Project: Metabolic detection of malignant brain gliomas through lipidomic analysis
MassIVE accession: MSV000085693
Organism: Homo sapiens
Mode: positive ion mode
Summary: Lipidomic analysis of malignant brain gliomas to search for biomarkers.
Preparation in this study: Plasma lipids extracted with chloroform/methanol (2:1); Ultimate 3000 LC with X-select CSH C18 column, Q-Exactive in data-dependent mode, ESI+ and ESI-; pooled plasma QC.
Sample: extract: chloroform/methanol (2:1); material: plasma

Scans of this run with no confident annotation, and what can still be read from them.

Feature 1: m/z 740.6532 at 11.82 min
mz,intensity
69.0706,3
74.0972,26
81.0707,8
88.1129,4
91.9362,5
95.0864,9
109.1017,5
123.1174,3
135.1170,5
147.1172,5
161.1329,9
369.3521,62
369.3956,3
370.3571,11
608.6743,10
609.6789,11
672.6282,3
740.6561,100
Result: Tentative composition C48H86NO4+. A better scan would help confirm this.
Peak formulas, by exact mass: 740.6561 = C48H86NO4+ (precursor); 672.6282 = C44H82NO3+ loss of C4H4O; 369.3521 = C27H45+; 161.1329 = C12H17+; 147.1172 = C11H15+; 135.1170 = C10H15+; 123.1174 = C9H15+; 109.1017 = C8H13+; 95.0864 = C7H11+; 81.0707 = C6H9+; 69.0706 = C5H9+

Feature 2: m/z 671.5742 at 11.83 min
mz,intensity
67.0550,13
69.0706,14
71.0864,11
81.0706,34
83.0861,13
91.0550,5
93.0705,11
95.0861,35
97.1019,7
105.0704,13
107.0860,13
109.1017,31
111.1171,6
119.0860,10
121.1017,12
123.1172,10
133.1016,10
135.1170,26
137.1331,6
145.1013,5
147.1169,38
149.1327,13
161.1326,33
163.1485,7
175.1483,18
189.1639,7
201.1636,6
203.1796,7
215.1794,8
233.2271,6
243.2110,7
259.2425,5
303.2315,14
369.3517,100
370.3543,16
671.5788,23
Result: Ranked ion formulas (unconfirmed): C47H75O2+ 0.52. If right, neutral C47H74O2, [M+H]+. If C47H75O2+: fragments: 369.3517 C27H45+, 303.2315 C20H31O2+, 259.2425 C19H31+, 243.2110 C18H27+, 233.2271 C17H29+, 215.1794 C16H23+, 203.1796 C15H23+, 201.1636 C15H21+, 189.1639 C14H21+, 175.1483 C13H19+, 163.1485 C12H19+, 161.1326 C12H17+, 149.1327 C11H17+, 147.1169 C11H15+, 145.1013 C11H13+, 137.1331 C10H17+, 135.1170 C10H15+, 133.1016 C10H13+, 123.1172 C9H15+, 121.1017 C9H13+, 119.0860 C9H11+, 111.1171 C8H15+, 109.1017 C8H13+, 107.0860 C8H11+, 105.0704 C8H9+, 97.1019 C7H13+, 95.0861 C7H11+, 93.0705 C7H9+, 91.0550 C7H7+, 83.0861 C6H11+, 81.0706 C6H9+, 71.0864 C5H11+, 69.0706 C5H9+, 67.0550 C5H7+. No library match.

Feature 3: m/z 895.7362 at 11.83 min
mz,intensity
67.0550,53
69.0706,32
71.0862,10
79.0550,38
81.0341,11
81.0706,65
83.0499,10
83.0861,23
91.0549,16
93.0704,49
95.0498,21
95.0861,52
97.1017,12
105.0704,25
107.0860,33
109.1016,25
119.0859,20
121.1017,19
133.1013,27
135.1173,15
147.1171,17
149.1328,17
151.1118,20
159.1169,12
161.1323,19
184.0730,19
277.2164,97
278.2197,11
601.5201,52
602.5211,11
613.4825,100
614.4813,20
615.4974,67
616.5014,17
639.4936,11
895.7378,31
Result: Tentative composition C55H100NaO7+.
Peak formulas, by exact mass: 895.7378 = C55H100NaO7+ (precursor); 161.1323 = C12H17+; 159.1169 = C12H15+; 151.1118 = C10H15O+; 149.1328 = C11H17+; 147.1171 = C11H15+; 135.1173 = C10H15+; 133.1013 = C10H13+; 121.1017 = C9H13+; 119.0859 = C9H11+; 109.1016 = C8H13+; 107.0860 = C8H11+; 105.0704 = C8H9+; 97.1017 = C7H13+; 95.0861 = C7H11+; 95.0498 = C6H7O+; 93.0704 = C7H9+; 91.0549 = C7H7+; 83.0861 = C6H11+; 83.0499 = C5H7O+; 81.0706 = C6H9+; 81.0341 = C5H5O+; 79.0550 = C6H7+; 71.0862 = C5H11+; 69.0706 = C5H9+; 67.0550 = C5H7+

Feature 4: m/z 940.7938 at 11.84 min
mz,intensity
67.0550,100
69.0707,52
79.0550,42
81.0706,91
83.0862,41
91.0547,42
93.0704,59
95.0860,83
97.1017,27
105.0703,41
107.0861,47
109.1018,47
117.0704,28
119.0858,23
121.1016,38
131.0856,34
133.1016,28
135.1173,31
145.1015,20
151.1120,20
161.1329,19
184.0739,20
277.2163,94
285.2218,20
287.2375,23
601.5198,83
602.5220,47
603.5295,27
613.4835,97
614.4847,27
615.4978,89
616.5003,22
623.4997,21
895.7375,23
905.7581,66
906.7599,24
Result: Tentative composition C57H107NNaO7+. Another ion of the same compound would help confirm this.
Peak formulas, by exact mass: 895.7375 = C55H100NaO7+ loss of C2H7N; 623.4997 = C39H68NaO4+; 613.4835 = C37H66NaO5+; 161.1329 = C12H17+; 151.1120 = C10H15O+; 145.1015 = C11H13+; 135.1173 = C10H15+; 133.1016 = C10H13+; 131.0856 = C10H11+; 121.1016 = C9H13+; 119.0858 = C9H11+; 117.0704 = C9H9+; 109.1018 = C8H13+; 107.0861 = C8H11+; 105.0703 = C8H9+; 97.1017 = C7H13+; 95.0860 = C7H11+; 93.0704 = C7H9+; 91.0547 = C7H7+; 83.0862 = C6H11+; 81.0706 = C6H9+; 79.0550 = C6H7+; 69.0707 = C5H9+; 67.0550 = C5H7+

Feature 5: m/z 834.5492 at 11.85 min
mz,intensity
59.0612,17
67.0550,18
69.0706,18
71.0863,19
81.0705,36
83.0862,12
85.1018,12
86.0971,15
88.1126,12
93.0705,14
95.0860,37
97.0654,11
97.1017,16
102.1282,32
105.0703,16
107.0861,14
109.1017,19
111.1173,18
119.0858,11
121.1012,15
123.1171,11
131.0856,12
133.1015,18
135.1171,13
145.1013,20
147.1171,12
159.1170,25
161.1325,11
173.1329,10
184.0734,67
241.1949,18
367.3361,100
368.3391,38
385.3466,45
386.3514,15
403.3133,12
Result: Fragments with one fitting formula: 173.1329 C13H17+, 161.1325 C12H17+, 159.1170 C12H15+, 147.1171 C11H15+, 145.1013 C11H13+, 135.1171 C10H15+, 133.1015 C10H13+, 131.0856 C10H11+, 123.1171 C9H15+, 121.1012 C9H13+, 119.0858 C9H11+, 111.1173 C8H15+, 109.1017 C8H13+, 107.0861 C8H11+, 105.0703 C8H9+, 102.1282 C6H16N+, 97.1017 C7H13+, 95.0860 C7H11+, 93.0705 C7H9+, 88.1126 C5H14N+, 86.0971 C5H12N+, 85.1018 C6H13+, 83.0862 C6H11+, 81.0705 C6H9+, 71.0863 C5H11+, 69.0706 C5H9+, 67.0550 C5H7+, 59.0612 C2H7N2+. No confident formula. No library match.

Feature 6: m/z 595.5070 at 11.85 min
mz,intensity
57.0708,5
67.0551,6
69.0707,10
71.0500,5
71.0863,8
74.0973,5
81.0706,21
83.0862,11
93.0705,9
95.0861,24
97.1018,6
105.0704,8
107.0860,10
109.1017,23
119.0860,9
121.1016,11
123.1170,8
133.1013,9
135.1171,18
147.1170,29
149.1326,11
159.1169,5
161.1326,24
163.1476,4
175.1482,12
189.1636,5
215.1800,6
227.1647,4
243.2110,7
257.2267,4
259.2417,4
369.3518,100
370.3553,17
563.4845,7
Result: Ranked ion formulas (unconfirmed): C40H67O3+ 0.64. If right, neutral C40H66O3, [M+H]+. If C40H67O3+: assigned ions: 563.4845 C39H63O2+, 369.3518 C27H45+, 259.2417 C19H31+, 257.2267 C19H29+, 243.2110 C18H27+, 227.1647 C13H23O3+, 215.1800 C16H23+, 189.1636 C14H21+, 175.1482 C13H19+, 161.1326 C12H17+, 159.1169 C12H15+, 149.1326 C11H17+, 147.1170 C11H15+, 135.1171 C10H15+, 133.1013 C10H13+, 123.1170 C9H15+, 121.1016 C9H13+, 119.0860 C9H11+, 109.1017 C8H13+, 107.0860 C8H11+, 105.0704 C8H9+, 97.1018 C7H13+, 95.0861 C7H11+, 93.0705 C7H9+, 83.0862 C6H11+, 81.0706 C6H9+, 71.0863 C5H11+, 71.0500 C4H7O+, 69.0707 C5H9+, 67.0551 C5H7+, 57.0708 C4H9+. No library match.

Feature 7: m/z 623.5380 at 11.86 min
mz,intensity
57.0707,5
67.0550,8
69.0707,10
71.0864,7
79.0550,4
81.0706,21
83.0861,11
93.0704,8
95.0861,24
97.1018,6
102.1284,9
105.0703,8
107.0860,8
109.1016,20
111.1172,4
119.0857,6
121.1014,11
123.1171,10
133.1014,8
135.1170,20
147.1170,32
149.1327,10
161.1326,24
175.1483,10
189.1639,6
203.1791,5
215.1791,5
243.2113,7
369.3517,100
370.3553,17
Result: Tentatively the lipid CE 15:2;O (C42H70O3, [M+H]+).
Peak formulas, by exact mass: 369.3517 = C27H45+; 243.2113 = C18H27+; 215.1791 = C16H23+; 203.1791 = C15H23+; 189.1639 = C14H21+; 175.1483 = C13H19+; 161.1326 = C12H17+; 149.1327 = C11H17+; 147.1170 = C11H15+; 135.1170 = C10H15+; 133.1014 = C10H13+; 123.1171 = C9H15+; 121.1014 = C9H13+; 119.0857 = C9H11+; 111.1172 = C8H15+; 109.1016 = C8H13+; 107.0860 = C8H11+; 105.0703 = C8H9+; 97.1018 = C7H13+; 95.0861 = C7H11+; 93.0704 = C7H9+; 83.0861 = C6H11+; 81.0706 = C6H9+; 79.0550 = C6H7+; 71.0864 = C5H11+; 69.0707 = C5H9+; 67.0550 = C5H7+; 57.0707 = C4H9+

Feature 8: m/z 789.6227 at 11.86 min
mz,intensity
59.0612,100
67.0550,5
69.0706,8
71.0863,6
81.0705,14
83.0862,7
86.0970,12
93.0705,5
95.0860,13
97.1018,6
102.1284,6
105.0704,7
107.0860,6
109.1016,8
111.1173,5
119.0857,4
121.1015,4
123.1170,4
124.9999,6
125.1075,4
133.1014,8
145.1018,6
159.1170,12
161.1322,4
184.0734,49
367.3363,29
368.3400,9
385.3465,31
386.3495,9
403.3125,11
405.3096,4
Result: Fragments with one fitting formula: 159.1170 C12H15+, 145.1018 C11H13+, 133.1014 C10H13+, 111.1173 C8H15+, 109.1016 C8H13+, 107.0860 C8H11+, 105.0704 C8H9+, 102.1284 C6H16N+, 97.1018 C7H13+, 95.0860 C7H11+, 86.0970 C5H12N+, 83.0862 C6H11+, 81.0705 C6H9+, 71.0863 C5H11+, 69.0706 C5H9+, 67.0550 C5H7+, 59.0612 C2H7N2+. No confident formula. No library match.

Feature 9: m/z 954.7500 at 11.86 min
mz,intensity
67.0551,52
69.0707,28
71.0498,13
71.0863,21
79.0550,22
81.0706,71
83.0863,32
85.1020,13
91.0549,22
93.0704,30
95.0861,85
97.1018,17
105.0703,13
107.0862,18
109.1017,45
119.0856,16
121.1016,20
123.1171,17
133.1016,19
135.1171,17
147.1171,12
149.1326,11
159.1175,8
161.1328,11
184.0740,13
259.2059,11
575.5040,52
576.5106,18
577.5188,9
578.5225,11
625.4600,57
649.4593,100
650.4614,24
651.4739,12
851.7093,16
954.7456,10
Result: Fragments with one fitting formula: 161.1328 C12H17+, 159.1175 C12H15+, 149.1326 C11H17+, 147.1171 C11H15+, 135.1171 C10H15+, 133.1016 C10H13+, 123.1171 C9H15+, 121.1016 C9H13+, 119.0856 C9H11+, 109.1017 C8H13+, 107.0862 C8H11+, 105.0703 C8H9+, 97.1018 C7H13+, 95.0861 C7H11+, 93.0704 C7H9+, 91.0549 C7H7+, 85.1020 C6H13+, 83.0863 C6H11+, 81.0706 C6H9+, 79.0550 C6H7+, 71.0863 C5H11+, 71.0498 C4H7O+, 69.0707 C5H9+, 67.0551 C5H7+. Possible markers: 91.0549 (benzyl or tropylium). No confident formula. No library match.

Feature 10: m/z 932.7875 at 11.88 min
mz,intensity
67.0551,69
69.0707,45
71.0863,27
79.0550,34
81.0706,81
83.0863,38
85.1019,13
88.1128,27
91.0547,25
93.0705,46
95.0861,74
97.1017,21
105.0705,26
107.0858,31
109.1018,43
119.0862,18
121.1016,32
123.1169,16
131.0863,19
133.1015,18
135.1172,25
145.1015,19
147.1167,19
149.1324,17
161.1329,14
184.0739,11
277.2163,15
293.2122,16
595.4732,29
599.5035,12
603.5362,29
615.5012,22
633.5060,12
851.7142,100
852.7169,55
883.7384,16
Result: Tentative composition C57H106NO8+.
Peak formulas, by exact mass: 883.7384 = C56H99O7+ loss of CH7NO; 851.7142 = C55H95O6+ loss of C2H11NO2; 615.5012 = C39H67O5+; 603.5362 = C39H71O4+; 599.5035 = C39H67O4+; 293.2122 = C18H29O3+; 277.2163 = C18H29O2+; 161.1329 = C12H17+; 149.1324 = C11H17+; 147.1167 = C11H15+; 145.1015 = C11H13+; 135.1172 = C10H15+; 133.1015 = C10H13+; 131.0863 = C10H11+; 123.1169 = C9H15+; 121.1016 = C9H13+; 119.0862 = C9H11+; 109.1018 = C8H13+; 107.0858 = C8H11+; 105.0705 = C8H9+; 97.1017 = C7H13+; 95.0861 = C7H11+; 93.0705 = C7H9+; 91.0547 = C7H7+; 85.1019 = C6H13+; 83.0863 = C6H11+; 81.0706 = C6H9+; 79.0550 = C6H7+; 71.0863 = C5H11+; 69.0707 = C5H9+; 67.0551 = C5H7+

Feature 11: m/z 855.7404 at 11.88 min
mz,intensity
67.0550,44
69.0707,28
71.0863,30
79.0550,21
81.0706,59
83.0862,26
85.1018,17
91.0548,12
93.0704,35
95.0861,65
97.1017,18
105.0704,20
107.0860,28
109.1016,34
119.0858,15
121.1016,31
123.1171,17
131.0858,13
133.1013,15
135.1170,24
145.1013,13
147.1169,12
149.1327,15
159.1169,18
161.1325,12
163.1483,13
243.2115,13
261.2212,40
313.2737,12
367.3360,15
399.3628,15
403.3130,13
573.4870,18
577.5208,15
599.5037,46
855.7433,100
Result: Fragments with one fitting formula: 163.1483 C12H19+, 161.1325 C12H17+, 159.1169 C12H15+, 149.1327 C11H17+, 147.1169 C11H15+, 145.1013 C11H13+, 135.1170 C10H15+, 133.1013 C10H13+, 131.0858 C10H11+, 123.1171 C9H15+, 121.1016 C9H13+, 119.0858 C9H11+, 109.1016 C8H13+, 107.0860 C8H11+, 105.0704 C8H9+, 97.1017 C7H13+, 95.0861 C7H11+, 93.0704 C7H9+, 91.0548 C7H7+, 85.1018 C6H13+, 83.0862 C6H11+, 81.0706 C6H9+, 79.0550 C6H7+, 71.0863 C5H11+, 69.0707 C5H9+, 67.0550 C5H7+. Possible markers: 91.0548 (benzyl or tropylium). No confident formula. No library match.

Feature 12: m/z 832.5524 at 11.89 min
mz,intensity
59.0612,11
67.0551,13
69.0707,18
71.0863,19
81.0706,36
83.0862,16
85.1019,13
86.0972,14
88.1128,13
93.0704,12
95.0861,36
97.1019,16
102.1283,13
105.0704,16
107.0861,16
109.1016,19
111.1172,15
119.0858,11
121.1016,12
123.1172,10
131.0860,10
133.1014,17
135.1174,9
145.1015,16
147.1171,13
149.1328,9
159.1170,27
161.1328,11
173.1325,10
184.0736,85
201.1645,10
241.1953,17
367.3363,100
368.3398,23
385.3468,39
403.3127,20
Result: Fragments with one fitting formula: 161.1328 C12H17+, 159.1170 C12H15+, 149.1328 C11H17+, 147.1171 C11H15+, 145.1015 C11H13+, 135.1174 C10H15+, 133.1014 C10H13+, 131.0860 C10H11+, 123.1172 C9H15+, 121.1016 C9H13+, 119.0858 C9H11+, 111.1172 C8H15+, 109.1016 C8H13+, 107.0861 C8H11+, 105.0704 C8H9+, 102.1283 C6H16N+, 97.1019 C7H13+, 95.0861 C7H11+, 93.0704 C7H9+, 88.1128 C5H14N+, 86.0972 C5H12N+, 85.1019 C6H13+, 83.0862 C6H11+, 81.0706 C6H9+, 71.0863 C5H11+, 69.0707 C5H9+, 67.0551 C5H7+, 59.0612 C2H7N2+. No confident formula. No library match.

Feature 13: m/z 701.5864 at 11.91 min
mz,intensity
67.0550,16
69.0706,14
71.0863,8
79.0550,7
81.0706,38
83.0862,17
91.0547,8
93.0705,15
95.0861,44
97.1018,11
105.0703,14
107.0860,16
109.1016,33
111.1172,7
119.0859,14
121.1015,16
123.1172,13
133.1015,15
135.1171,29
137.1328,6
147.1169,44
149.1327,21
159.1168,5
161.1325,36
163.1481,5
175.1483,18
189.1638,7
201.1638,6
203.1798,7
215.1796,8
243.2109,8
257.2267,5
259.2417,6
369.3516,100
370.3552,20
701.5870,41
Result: Fragments with one fitting formula: 163.1481 C12H19+, 161.1325 C12H17+, 159.1168 C12H15+, 149.1327 C11H17+, 147.1169 C11H15+, 137.1328 C10H17+, 135.1171 C10H15+, 133.1015 C10H13+, 123.1172 C9H15+, 121.1015 C9H13+, 119.0859 C9H11+, 111.1172 C8H15+, 109.1016 C8H13+, 107.0860 C8H11+, 105.0703 C8H9+, 97.1018 C7H13+, 95.0861 C7H11+, 93.0705 C7H9+, 91.0547 C7H7+, 83.0862 C6H11+, 81.0706 C6H9+, 79.0550 C6H7+, 71.0863 C5H11+, 69.0706 C5H9+, 67.0550 C5H7+. Ranked ion formulas (unconfirmed): C48H77O3+ 0.27. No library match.

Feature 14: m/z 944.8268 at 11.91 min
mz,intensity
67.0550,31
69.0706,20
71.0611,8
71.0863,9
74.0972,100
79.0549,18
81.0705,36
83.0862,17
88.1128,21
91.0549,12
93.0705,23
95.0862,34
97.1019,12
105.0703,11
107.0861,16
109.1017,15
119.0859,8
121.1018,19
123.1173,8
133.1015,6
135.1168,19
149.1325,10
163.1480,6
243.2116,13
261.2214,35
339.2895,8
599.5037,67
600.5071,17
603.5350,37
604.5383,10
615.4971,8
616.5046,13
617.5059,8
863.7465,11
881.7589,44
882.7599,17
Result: Fragments with one fitting formula: 149.1325 C11H17+, 135.1168 C10H15+, 133.1015 C10H13+, 123.1173 C9H15+, 121.1018 C9H13+, 119.0859 C9H11+, 109.1017 C8H13+, 107.0861 C8H11+, 105.0703 C8H9+, 97.1019 C7H13+, 95.0862 C7H11+, 93.0705 C7H9+, 91.0549 C7H7+, 88.1128 C5H14N+, 83.0862 C6H11+, 81.0705 C6H9+, 79.0549 C6H7+, 74.0972 C4H12N+, 71.0863 C5H11+, 71.0611 C3H7N2+, 69.0706 C5H9+, 67.0550 C5H7+. No confident formula. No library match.

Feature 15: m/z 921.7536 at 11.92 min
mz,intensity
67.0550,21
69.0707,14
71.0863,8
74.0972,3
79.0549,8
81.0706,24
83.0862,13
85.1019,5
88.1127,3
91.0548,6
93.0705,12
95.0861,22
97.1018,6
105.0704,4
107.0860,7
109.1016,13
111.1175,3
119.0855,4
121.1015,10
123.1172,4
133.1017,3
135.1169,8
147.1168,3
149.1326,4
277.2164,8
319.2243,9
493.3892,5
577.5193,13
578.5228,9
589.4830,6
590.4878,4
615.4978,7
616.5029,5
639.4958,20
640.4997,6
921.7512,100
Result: Tentative composition C57H102NaO7+.
Peak formulas, by exact mass: 921.7512 = C57H102NaO7+ (precursor); 639.4958 = C39H68NaO5+; 319.2243 = C18H32NaO3+; 149.1326 = C11H17+; 147.1168 = C11H15+; 135.1169 = C10H15+; 133.1017 = C10H13+; 123.1172 = C9H15+; 121.1015 = C9H13+; 119.0855 = C9H11+; 111.1175 = C8H15+; 109.1016 = C8H13+; 107.0860 = C8H11+; 105.0704 = C8H9+; 97.1018 = C7H13+; 95.0861 = C7H11+; 93.0705 = C7H9+; 91.0548 = C7H7+; 85.1019 = C6H13+; 83.0862 = C6H11+; 81.0706 = C6H9+; 79.0549 = C6H7+; 71.0863 = C5H11+; 69.0707 = C5H9+; 67.0550 = C5H7+

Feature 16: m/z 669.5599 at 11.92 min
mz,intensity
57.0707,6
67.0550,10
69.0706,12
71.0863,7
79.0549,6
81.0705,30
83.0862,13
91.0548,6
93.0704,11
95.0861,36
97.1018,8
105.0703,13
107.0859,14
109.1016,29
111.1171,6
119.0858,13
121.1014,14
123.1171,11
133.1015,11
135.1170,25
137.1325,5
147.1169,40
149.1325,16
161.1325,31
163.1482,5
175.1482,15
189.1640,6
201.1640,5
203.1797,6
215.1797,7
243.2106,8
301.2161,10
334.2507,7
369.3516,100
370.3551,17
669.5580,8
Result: Tentatively the lipid CE 18:3 (C45H74O2, [M+Na]+). Another ion of the same compound would help confirm this.
Peak formulas, by exact mass: 669.5580 = C45H74NaO2+ (precursor); 215.1797 = C16H23+; 203.1797 = C15H23+; 201.1640 = C15H21+; 189.1640 = C14H21+; 175.1482 = C13H19+; 163.1482 = C12H19+; 161.1325 = C12H17+; 149.1325 = C11H17+; 147.1169 = C11H15+; 137.1325 = C10H17+; 135.1170 = C10H15+; 133.1015 = C10H13+; 123.1171 = C9H15+; 121.1014 = C9H13+; 119.0858 = C9H11+; 111.1171 = C8H15+; 109.1016 = C8H13+; 107.0859 = C8H11+; 105.0703 = C8H9+; 97.1018 = C7H13+; 95.0861 = C7H11+; 93.0704 = C7H9+; 91.0548 = C7H7+; 83.0862 = C6H11+; 81.0705 = C6H9+; 79.0549 = C6H7+; 71.0863 = C5H11+; 69.0706 = C5H9+; 67.0550 = C5H7+; 57.0707 = C4H9+
